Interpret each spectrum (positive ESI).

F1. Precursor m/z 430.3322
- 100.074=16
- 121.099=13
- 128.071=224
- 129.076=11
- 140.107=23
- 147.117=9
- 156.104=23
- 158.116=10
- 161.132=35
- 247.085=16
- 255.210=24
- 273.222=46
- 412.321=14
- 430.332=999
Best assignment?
Fragments: 273.222 C19H29O+, 161.132 C12H17+, 128.071 C6H10NO2+. C27H44NO3+; most likely C27H43NO3 as [M+H]+. No structure assigned. Class: Steroids and steroid derivatives. Confidence 0.86. Observed at 4.7 min.

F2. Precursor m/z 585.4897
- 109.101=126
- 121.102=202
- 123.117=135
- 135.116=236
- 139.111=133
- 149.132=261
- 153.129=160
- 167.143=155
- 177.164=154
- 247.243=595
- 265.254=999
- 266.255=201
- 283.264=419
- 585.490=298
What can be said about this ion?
Fragments: 283.264 C18H35O2+, 265.254 C18H33O+, 247.243 C18H31+. Ion formula probably C38H65O4+. Confidence 0.89. Observed at 11.0 min.

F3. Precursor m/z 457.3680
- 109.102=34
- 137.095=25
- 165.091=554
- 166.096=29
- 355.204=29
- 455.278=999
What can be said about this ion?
Ion formula probably C30H49O3+. Observed at 7.6 min.

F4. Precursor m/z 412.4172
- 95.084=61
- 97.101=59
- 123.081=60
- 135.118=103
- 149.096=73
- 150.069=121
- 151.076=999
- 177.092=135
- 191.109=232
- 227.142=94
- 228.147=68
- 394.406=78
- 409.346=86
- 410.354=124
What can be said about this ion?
Ranked ion formulas (unconfirmed): C26H54NO2+ (56% of fragment height). The first would be C26H53NO2 as [M+H]+. Under C26H54NO2+: peaks explained: 394.406 C26H52NO+, 135.118 C10H15+, 123.081 C8H11O+, 97.101 C7H13+. Observed at 10.9 min.

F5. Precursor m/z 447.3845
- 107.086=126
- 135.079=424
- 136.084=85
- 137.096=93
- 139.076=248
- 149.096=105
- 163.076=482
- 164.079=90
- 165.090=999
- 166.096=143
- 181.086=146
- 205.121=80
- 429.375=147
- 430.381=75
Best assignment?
Ion formula probably C29H51O3+. Another ion of the same compound would help confirm this. Confidence 0.56. Observed at 10.9 min.

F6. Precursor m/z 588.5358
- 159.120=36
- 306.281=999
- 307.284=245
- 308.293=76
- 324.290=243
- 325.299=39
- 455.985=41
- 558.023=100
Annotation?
Assigned ions: 324.290 C20H38NO2+, 306.281 C20H36NO+. C38H70NO3+; most likely C38H69NO3 as [M+H]+. No structure assigned. Confidence 0.86. Observed at 11.9 min.
Structure candidates for C38H69NO3 [M+H]+, most likely first: CCCCCC=CCC=CCCCCCCCC(=O)NCCOC(=O)CCCCCCCC=CCCCCCCCC (in silico): 0.14; other: 0.86

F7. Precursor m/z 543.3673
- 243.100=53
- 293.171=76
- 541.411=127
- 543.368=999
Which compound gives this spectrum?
Ion formula probably C31H52NaO6+. Another ion of the same compound would help confirm this. Observed at 9.5 min.

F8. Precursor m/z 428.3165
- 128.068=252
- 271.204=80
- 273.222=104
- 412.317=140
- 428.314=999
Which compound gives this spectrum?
Ion formula probably C27H42NO3+. Observed at 4.5 min.

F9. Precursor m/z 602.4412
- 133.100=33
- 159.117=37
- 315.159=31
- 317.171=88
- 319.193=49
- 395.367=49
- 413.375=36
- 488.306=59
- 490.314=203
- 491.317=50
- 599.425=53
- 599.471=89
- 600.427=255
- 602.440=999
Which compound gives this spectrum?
Fragments with one fitting formula: 159.117 C12H15+. Observed at 10.2 min.

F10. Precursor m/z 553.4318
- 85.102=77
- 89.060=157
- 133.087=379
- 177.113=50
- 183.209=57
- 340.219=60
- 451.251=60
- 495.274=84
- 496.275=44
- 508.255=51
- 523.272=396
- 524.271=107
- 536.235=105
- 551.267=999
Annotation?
Fragments with one fitting formula: 133.087 C6H13O3+, 89.060 C4H9O2+. Observed at 7.9 min.

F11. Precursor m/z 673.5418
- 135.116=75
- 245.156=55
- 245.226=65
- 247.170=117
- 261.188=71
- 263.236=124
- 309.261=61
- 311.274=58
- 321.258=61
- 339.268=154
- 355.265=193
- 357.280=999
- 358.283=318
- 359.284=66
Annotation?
Fragments: 357.280 C24H37O2+, 355.265 C24H35O2+. Ion formula probably C42H73O6+. Confidence 0.55. Observed at 10.0 min.
Structure candidates for C42H72O6 [M+H]+, most likely first: CCCCCCC(O)CC=CCCCCCCCC(=O)OC1CCC2(C)C(CCC3C2CC(O)C2(C)C(C(C)CCC(=O)O)CCC32)C1 (in silico): 0.07; CCCCCCC(O)CC=CCCCCCCCC(=O)OC1CCC2(C)C(C1)CC(O)C1C2CCC2(C)C(C(C)CCC(=O)O)CCC12 (in silico): 0.04; other: 0.89

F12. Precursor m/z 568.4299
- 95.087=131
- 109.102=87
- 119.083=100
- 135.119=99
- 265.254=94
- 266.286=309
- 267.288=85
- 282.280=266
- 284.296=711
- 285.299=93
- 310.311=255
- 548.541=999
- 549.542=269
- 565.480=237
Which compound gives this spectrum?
Fragments with one fitting formula: 109.102 C8H13+. Observed at 11.7 min.

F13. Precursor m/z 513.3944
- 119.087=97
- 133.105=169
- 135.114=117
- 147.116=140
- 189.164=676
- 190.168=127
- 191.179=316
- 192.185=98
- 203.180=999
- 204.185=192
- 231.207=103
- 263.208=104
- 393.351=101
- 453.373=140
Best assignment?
Neutral losses: C2H4O2 to 453.373. Observed at 10.3 min.

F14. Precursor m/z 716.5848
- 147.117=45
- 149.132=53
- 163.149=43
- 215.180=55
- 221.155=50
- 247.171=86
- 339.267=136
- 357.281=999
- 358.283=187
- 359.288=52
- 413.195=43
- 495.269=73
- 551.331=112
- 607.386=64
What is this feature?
Fragments: 357.281 C24H37O2+, 339.267 C24H35O+. Ion formula probably C44H78NO6+. Confidence 0.76. Observed at 11.7 min.
Structure candidates for C44H77NO6 [M+H]+, most likely first: CCCCCCCCCCCCCCCCCC(=O)OC1CCC2(C)C(CCC3C2CC(O)C2(C)C(C(C)CCC(=O)NCC(=O)O)CCC32)C1: 0.13; other: 0.87

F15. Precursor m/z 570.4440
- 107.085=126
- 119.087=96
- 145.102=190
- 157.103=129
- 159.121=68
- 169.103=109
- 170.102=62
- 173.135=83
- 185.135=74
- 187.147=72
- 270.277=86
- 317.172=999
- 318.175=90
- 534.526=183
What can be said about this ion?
Fragments with one fitting formula: 145.102 C11H13+. Observed at 10.1 min.

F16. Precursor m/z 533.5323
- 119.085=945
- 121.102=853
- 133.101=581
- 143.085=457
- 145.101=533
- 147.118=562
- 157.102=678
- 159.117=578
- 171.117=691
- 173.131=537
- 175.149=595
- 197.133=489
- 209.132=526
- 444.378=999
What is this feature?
Fragments with one fitting formula: 171.117 C13H15+, 157.102 C12H13+, 121.102 C9H13+. Observed at 13.0 min.

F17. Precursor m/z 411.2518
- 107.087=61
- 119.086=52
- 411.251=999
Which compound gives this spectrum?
Ion formula C24H36NaO4+; adduct and structure open. Another ion of the same compound would help confirm this. Observed at 6.2 min.

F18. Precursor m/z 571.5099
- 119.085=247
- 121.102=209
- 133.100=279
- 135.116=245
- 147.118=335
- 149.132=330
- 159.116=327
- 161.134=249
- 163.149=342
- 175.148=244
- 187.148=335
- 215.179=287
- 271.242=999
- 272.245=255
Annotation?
Peaks explained: 271.242 C20H31+, 215.179 C16H23+, 187.148 C14H19+, 161.134 C12H17+, 149.132 C11H17+, 147.118 C11H15+. Ion formula probably C38H67O3+. Confidence 0.80. Observed at 10.6 min.

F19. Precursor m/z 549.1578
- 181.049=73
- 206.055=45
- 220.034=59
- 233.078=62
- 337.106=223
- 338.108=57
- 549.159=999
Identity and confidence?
Ion formula probably C24H30NaO13+. Another ion of the same compound would help confirm this. Confidence 0.71. Observed at 4.2 min.

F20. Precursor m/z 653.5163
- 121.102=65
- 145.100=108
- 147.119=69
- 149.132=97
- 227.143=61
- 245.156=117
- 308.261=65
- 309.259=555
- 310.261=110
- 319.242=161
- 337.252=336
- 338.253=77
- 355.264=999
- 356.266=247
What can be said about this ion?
Fragments with one fitting formula: 121.102 C9H13+. Observed at 10.8 min.

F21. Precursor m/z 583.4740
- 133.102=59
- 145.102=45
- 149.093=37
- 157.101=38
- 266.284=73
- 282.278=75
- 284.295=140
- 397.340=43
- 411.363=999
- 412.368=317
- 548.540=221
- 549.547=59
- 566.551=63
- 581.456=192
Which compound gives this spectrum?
Main product ions: 411.363 C29H47O+, 145.102 C11H13+, 133.102 C10H13+. Ion formula probably C38H63O4+. Confidence 0.54. Observed at 10.4 min.

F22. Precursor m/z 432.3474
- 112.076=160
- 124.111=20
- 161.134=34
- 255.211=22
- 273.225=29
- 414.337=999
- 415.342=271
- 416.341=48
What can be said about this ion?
Fragments: 414.337 C27H44NO2+, 112.076 C6H10NO+. [M+H]+ of C27H45NO3; a weak lead is CC1CNC2C(C)C3C(CC4C5CCC6CC(O)CCC6(C)C5CCC43C)OC2(O)C1 or something close to it. Class: Steroids and steroid derivatives. Confidence 0.51. Observed at 5.0 min.
Structure candidates for C27H45NO3 [M+H]+, most likely first: CC1CNC2C(C)C3C(CC4C5CCC6CC(O)CCC6(C)C5CCC43C)OC2(O)C1: 0.35; CC1CNC2(CC1O)OC1CC3C4CCC5CC(O)CCC5(C)C4CCC3(C)C1C2C: 0.06; Peimine, CC1CCC2N(C1)CC1C3CC4C(CC(O)C5CC(O)CCC54C)C3CCC1C2(C)O: 0.03; other: 0.56

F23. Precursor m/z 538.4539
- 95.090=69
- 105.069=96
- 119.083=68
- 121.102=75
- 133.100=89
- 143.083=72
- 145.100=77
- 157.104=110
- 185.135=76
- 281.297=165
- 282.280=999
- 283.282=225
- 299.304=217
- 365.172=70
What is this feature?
Fragments with one fitting formula: 121.102 C9H13+. Observed at 12.2 min.

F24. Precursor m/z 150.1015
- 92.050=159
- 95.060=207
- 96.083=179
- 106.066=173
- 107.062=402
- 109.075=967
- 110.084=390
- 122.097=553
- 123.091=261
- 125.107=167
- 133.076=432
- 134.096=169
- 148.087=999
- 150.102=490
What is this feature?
Fragments: 133.076 C8H9N2+, 106.066 C7H8N+, 95.060 C5H7N2+. Ion formula C8H12N3+; adduct and structure open. Observed at 13.2 min.

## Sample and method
Species: Homo sapiens
Acquired on: maXis
Preparation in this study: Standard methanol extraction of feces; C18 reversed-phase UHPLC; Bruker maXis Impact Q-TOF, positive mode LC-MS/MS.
Study design: Untargeted LC-MS/MS metabolomics of human fecal samples extracted with methanol.
Material: feces
Method: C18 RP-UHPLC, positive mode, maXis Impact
Extract: methanol
Dataset: DDW fecal samples
